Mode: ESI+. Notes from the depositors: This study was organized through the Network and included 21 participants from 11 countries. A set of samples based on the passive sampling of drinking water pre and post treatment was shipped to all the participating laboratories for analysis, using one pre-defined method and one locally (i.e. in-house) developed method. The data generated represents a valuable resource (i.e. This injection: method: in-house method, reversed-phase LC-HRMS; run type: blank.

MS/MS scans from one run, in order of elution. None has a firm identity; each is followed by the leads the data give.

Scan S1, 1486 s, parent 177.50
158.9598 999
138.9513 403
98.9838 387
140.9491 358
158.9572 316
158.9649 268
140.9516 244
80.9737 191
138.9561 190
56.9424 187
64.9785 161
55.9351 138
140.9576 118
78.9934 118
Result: Likely inorganic or metal-containing ion. Confidence 0.80.

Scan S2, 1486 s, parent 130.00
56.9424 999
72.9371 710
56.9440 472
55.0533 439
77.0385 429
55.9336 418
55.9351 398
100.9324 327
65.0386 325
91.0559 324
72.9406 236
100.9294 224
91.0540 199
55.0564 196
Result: Likely inorganic or metal-containing ion. This scan alone may not settle the call. Confidence 0.78.

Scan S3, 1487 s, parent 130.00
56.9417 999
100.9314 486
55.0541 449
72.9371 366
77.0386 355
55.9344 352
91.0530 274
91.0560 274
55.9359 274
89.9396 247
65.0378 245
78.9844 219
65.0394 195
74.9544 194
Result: Likely inorganic or metal-containing ion. Confidence 0.80.

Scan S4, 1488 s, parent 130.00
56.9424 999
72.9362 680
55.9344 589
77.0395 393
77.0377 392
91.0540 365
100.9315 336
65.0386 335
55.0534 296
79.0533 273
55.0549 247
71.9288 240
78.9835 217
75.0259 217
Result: Likely inorganic or metal-containing ion. Confidence 0.80.

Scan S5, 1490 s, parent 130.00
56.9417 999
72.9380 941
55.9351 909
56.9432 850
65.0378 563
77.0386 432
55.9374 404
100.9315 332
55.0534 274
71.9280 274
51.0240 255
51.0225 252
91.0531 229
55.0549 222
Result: Likely inorganic or metal-containing ion. Confidence 0.80.

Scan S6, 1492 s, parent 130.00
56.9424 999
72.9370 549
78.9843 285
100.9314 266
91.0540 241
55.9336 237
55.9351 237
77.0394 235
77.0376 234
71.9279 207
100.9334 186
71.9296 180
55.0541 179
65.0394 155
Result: Likely inorganic or metal-containing ion. This scan alone may not settle the call. Confidence 0.78.

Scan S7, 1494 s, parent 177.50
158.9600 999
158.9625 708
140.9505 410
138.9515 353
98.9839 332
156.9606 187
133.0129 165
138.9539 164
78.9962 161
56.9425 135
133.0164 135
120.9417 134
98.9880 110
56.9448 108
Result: Likely inorganic or metal-containing ion. Confidence 0.80.

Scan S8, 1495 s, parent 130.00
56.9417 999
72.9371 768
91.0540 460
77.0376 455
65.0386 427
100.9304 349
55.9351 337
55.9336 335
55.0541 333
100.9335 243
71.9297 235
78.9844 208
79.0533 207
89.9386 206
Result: Likely inorganic or metal-containing ion. This scan alone may not settle the call. Confidence 0.78.

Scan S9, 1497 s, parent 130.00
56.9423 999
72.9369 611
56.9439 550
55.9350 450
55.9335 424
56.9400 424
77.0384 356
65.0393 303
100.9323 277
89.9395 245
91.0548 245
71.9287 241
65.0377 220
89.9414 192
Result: Likely inorganic or metal-containing ion. This scan alone may not settle the call. Confidence 0.78.

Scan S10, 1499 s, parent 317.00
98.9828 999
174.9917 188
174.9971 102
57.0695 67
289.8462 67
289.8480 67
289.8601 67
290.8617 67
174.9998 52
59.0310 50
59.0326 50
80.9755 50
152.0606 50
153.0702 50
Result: By mass alone: 57.0695 C4H9+. No confident formula. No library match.

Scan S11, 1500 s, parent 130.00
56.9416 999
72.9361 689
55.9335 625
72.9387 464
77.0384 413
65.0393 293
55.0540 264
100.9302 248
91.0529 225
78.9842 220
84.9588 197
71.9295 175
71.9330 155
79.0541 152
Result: Likely inorganic or metal-containing ion. Confidence 0.80.

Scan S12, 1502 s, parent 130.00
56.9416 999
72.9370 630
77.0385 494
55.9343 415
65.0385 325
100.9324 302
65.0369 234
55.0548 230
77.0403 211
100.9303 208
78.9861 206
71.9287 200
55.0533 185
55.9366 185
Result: Likely inorganic or metal-containing ion. Confidence 0.80.

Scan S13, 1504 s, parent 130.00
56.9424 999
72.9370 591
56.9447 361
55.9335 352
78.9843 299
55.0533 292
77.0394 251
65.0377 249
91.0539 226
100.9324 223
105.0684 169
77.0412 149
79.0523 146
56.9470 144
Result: Likely inorganic or metal-containing ion. Confidence 0.80.
